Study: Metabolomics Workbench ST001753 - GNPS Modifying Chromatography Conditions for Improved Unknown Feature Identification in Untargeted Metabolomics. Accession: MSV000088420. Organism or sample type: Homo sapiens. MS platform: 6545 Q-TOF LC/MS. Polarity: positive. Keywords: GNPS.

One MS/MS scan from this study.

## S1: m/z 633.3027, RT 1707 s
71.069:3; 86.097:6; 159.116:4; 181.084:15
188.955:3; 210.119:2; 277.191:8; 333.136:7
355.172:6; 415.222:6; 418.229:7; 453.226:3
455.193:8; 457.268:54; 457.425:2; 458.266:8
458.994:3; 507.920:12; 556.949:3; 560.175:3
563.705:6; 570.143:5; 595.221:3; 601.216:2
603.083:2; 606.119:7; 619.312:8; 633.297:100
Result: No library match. No formula scored well. Precursor loses C6H8O6 to 457.268. Small ions: 86.097 C5H12N+.
